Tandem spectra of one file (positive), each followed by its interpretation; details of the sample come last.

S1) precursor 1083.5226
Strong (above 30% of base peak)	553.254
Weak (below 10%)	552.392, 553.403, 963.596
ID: Best ion formula, uncertain: C66H76NaO12+. This ion alone may not settle the call. Some main peaks are unassigned, so the spectrum may be mixed. Retention 2.3 min.

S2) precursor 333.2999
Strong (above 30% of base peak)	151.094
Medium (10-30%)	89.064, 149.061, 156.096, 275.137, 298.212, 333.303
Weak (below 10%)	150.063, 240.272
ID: The ion is C19H41O4+. A better scan would help confirm this. Retention 2.3 min.

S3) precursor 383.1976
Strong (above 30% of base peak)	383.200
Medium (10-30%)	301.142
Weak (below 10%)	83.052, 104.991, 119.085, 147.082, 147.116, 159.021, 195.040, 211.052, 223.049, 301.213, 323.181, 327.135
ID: Losses from the precursor: C4H8 to 327.135. Low-mass fragments fit 147.116 C11H15+, 119.085 C9H11+. Retention 2.3 min.

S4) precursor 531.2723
Strong (above 30% of base peak)	119.085 [C9H11+], 531.275 [precursor]
Medium (10-30%)	472.309
Weak (below 10%)	133.064 [C9H9O+], 235.147 [C18H19+], 243.103, 263.126 [C15H19O4+], 307.117 [C16H19O6+], 342.308, 380.194, 397.201 [C24H29O5+], 411.179 [C24H27O6+], 428.285, 471.307
ID: Best ion formula, uncertain: C33H39O6+. This ion alone may not settle the call. (p = 0.69). Retention 2.3 min.

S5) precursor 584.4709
Strong (above 30% of base peak)	371.229 [C16H35O9+], 584.473 [precursor]
Medium (10-30%)	526.378
Weak (below 10%)	89.060 [C4H9O2+], 133.086 [C6H13O3+], 177.112 [C8H17O4+], 221.138, 283.177, 327.203, 525.373, 567.447 [C30H63O9+ loss of NH3]
ID: [M+NH4]+ of C30H62O9; a weak lead is CCCCCCCCCCCCCCOCCOCCOCCOCCOCCOCCOCCOCCO or something close to it. (p = 0.51). Retention 2.3 min.
Candidates for C30H62O9 [M+NH4]+, with the chance of each: 0.39 CCCCCCCCCCCCCCOCCOCCOCCOCCOCCOCCOCCOCCO | 0.05 CCCCCCCCCCCCC(C)OCCOCCOCCOCCOCCOCCOCCOCCO (in silico) | 0.56 other

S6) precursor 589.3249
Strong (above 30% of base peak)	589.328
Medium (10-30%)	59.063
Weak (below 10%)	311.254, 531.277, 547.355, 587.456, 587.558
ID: Best ion formula, uncertain: C35H45N2O6+. This ion alone may not settle the call. Retention 2.3 min.

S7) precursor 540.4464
Strong (above 30% of base peak)	327.201 [C14H31O8+], 540.445 [precursor]
Medium (10-30%)	133.085, 523.417 [C28H59O8+ loss of NH3]
Weak (below 10%)	89.060, 177.112, 221.139, 239.149, 283.174 [C12H27O7+]
ID: Likely formula C28H58O8 ([M+NH4]+, ion C28H62NO8+). (p = 0.87). Retention 2.4 min.
Candidates for C28H58O8 [M+NH4]+, with the chance of each: 0.26 CCCCCCCCCCCCCCOCCOCCOCCOCCOCCOCCOCCO | 0.06 CCCCCCCCCCCCC(C)OCCOCCOCCOCCOCCOCCOCCO (in silico) | 0.68 other

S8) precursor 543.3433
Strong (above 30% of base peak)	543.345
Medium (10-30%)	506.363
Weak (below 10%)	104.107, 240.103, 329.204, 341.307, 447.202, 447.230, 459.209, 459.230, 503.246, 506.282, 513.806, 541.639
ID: Low-mass fragments fit 104.107 C5H14NO+. Retention 2.4 min.

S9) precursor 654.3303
Strong (above 30% of base peak)	637.304 [C33H51O8P2+ loss of NH3]
Medium (10-30%)	525.180 [C25H35O8P2+], 581.242 [C29H43O8P2+ loss of C4H11N], 654.330 [precursor]
Weak (below 10%)	393.086
ID: [M+NH4]+ of C33H50O8P2; best candidate, uncertain: CC(C)(C)c1ccc(OP2(=O)OCC3(CO2)COP(=O)(Oc2ccc(C(C)(C)C)cc2C(C)(C)C)OC3)c(C(C)(C)C)c1. (p = 0.63). Retention 2.6 min.
Candidates for C33H50O8P2 [M+NH4]+, with the chance of each: 0.63 CC(C)(C)c1ccc(OP2(=O)OCC3(CO2)COP(=O)(Oc2ccc(C(C)(C)C)cc2C(C)(C)C)OC3)c(C(C)(C)C)c1 | 0.37 other

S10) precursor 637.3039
Strong (above 30% of base peak)	581.243 [C29H43O8P2+ loss of C4H8], 637.305 [precursor]
Medium (10-30%)	525.180 [C25H35O8P2+]
Weak (below 10%)	337.023, 393.086 [C15H23O8P2+], 469.118 [C21H27O8P2+]
ID: Best ion formula, uncertain: C33H51O8P2+. This ion alone may not settle the call. (p = 0.73). Retention 2.6 min.

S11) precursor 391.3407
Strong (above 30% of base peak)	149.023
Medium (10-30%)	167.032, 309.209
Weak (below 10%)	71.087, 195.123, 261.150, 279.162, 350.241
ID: The ion is C22H47O5+. This ion alone may not settle the call. Retention 2.6 min.

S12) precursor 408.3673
Strong (above 30% of base peak)	195.123 [C8H19O5+], 391.343 [C22H47O5+ loss of NH3], 408.369 [precursor]
Medium (10-30%)	89.060, 133.086
Weak (below 10%)	149.023, 151.096, 177.111
ID: [M+NH4]+ of C22H46O5; a weak lead is 2-[2-[2-(2-tetradecoxyethoxy)ethoxy]ethoxy]ethanol, CCCCCCCCCCCCCCOCCOCCOCCOCCO or something close to it. Likely class: Organooxygen compounds. (p = 0.51). Retention 2.6 min.
Candidates for C22H46O5 [M+NH4]+, with the chance of each: 0.51 2-[2-[2-(2-tetradecoxyethoxy)ethoxy]ethoxy]ethanol, CCCCCCCCCCCCCCOCCOCCOCCOCCO | 0.49 other

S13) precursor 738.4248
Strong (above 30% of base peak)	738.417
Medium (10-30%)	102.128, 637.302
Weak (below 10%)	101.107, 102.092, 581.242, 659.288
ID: Low-mass fragments fit 102.128 C6H16N+, 102.092 C5H12NO+, 101.107 C5H13N2+. Retention 2.6 min.

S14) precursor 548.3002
Strong (above 30% of base peak)	119.085 [C9H11+], 531.273 [C33H39O6+ loss of NH3]
Medium (10-30%)	263.128 [C15H19O4+], 397.201 [C24H29O5+], 548.302 [precursor]
Weak (below 10%)	133.064 [C9H9O+], 307.117 [C16H19O6+], 411.180 [C24H27O6+]
ID: Likely formula C33H38O6 ([M+NH4]+, ion C33H42NO6+). (p = 0.90). Retention 2.7 min.

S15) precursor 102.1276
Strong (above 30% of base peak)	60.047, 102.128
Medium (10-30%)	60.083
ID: Best ion formula, uncertain: C6H16N+. Retention 2.7 min.

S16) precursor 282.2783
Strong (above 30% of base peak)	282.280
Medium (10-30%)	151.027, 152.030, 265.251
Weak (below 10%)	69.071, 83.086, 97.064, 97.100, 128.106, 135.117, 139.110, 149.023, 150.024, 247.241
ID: Best ion formula, uncertain: C18H36NO+. Retention 2.7 min.

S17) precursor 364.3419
Strong (above 30% of base peak)	151.097 [C6H15O4+], 347.316 [C20H43O4+ loss of NH3], 364.344 [precursor]
Medium (10-30%)	89.061
Weak (below 10%)	133.086
ID: [M+NH4]+ of C20H42O4; a weak lead is 2-[2-(2-tetradecoxyethoxy)ethoxy]ethanol, CCCCCCCCCCCCCCOCCOCCOCCO or something close to it. Likely class: Organooxygen compounds. (p = 0.59). Retention 2.7 min.
Candidates for C20H42O4 [M+NH4]+, with the chance of each: 0.59 2-[2-(2-tetradecoxyethoxy)ethoxy]ethanol, CCCCCCCCCCCCCCOCCOCCOCCO | 0.41 other

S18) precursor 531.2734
Strong (above 30% of base peak)	119.086 [C9H11+], 531.273 [precursor]
Medium (10-30%)	133.065 [C9H9O+], 263.127 [C15H19O4+], 397.200 [C24H29O5+], 411.178 [C24H27O6+]
Weak (below 10%)	135.080, 235.148 [C18H19+], 243.102 [C15H15O3+], 307.116 [C16H19O6+]
ID: Best ion formula, uncertain: C33H39O6+. This ion alone may not settle the call. (p = 0.84). Retention 2.7 min.

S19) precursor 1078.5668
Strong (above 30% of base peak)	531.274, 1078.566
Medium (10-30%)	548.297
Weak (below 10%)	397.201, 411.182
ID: Best ion formula, uncertain: C66H80NO12+. This ion alone may not settle the call. Some main peaks are unassigned, so the spectrum may be mixed. Retention 2.7 min.

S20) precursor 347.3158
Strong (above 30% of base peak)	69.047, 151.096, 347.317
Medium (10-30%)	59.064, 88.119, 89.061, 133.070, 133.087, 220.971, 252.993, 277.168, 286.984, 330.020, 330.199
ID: Likely formula C20H42O4 ([M+H]+, ion C20H43O4+). Retention 2.7 min.

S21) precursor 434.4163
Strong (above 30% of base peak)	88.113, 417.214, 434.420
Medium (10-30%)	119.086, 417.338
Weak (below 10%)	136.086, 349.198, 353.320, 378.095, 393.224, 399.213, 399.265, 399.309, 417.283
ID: Low-mass fragments fit 136.086 C7H10N3+, 88.113 C5H14N+. Retention 2.8 min.

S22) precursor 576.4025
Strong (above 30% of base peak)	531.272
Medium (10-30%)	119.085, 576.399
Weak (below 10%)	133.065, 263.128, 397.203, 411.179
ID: Best ion formula, uncertain: C30H59NO7P+. Retention 2.8 min.

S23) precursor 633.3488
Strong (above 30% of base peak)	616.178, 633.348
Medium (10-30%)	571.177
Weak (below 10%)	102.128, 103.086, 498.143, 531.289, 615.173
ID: Low-mass fragments fit 103.086 C4H11N2O+, 102.128 C6H16N+. Retention 2.9 min.

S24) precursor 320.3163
Strong (above 30% of base peak)	107.070 [C4H11O3+], 303.289 [C18H39O3+ loss of NH3], 320.316 [precursor]
Medium (10-30%)	89.061
Weak (below 10%)	57.072, 71.086 [C5H11+], 85.102, 227.238, 285.276
ID: [M+NH4]+ of C18H38O3; a weak lead is 2-(2-tetradecoxyethoxy)ethanol, CCCCCCCCCCCCCCOCCOCCO or something close to it. (p = 0.61). Retention 2.9 min.
Candidates for C18H38O3 [M+NH4]+, with the chance of each: 0.61 2-(2-tetradecoxyethoxy)ethanol, CCCCCCCCCCCCCCOCCOCCO | 0.39 other

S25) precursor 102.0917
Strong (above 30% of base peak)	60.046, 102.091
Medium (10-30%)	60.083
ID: Best ion formula, uncertain: C5H12NO+. Retention 2.9 min.

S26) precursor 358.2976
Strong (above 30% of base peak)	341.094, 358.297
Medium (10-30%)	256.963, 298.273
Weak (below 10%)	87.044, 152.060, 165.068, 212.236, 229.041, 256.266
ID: Best ion formula, uncertain: C20H40NO4+. Retention 2.9 min.

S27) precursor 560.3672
Strong (above 30% of base peak)	560.369 [precursor]
Medium (10-30%)	501.294 [C24H47NaO7P+ loss of C3H9N]
Weak (below 10%)	86.096, 104.105, 146.985, 355.322 [C22H43O3+], 504.141, 525.390, 543.275, 543.342 [C27H53NaO7P+ loss of NH3], 543.375, 543.396
ID: Likely formula C27H56NO7P ([M+Na]+, ion C27H56NNaO7P+). (p = 0.79). Retention 2.9 min.

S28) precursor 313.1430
Strong (above 30% of base peak)	91.055 [C7H7+], 130.159, 149.022 [C8H5O3+], 205.085 [C12H13O3+], 313.146 [precursor]
Medium (10-30%)	158.190
Weak (below 10%)	57.072, 59.062, 65.041, 239.072, 269.033, 271.939
ID: Likely Benzyl butyl phthalate, CCCCOC(=O)c1ccccc1C(=O)OCc1ccccc1 or a close isomer (C19H20O4, [M+H]+). A better scan would help confirm this. (p = 0.82). Retention 3.0 min.
Candidates for C19H20O4 [M+H]+, with the chance of each: 0.82 Benzyl butyl phthalate, CCCCOC(=O)c1ccccc1C(=O)OCc1ccccc1 | 0.18 other

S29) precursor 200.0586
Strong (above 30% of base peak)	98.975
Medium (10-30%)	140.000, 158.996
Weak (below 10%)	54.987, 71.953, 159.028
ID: Likely calcium adduct ion: CaC7H14NO3+. (p = 0.58). Retention 3.0 min.

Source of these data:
Sample origin: Mus musculus
Run details: time: 24 weeks of age; material: plasma; strain: C57BL/6; treatment: control diet
Study: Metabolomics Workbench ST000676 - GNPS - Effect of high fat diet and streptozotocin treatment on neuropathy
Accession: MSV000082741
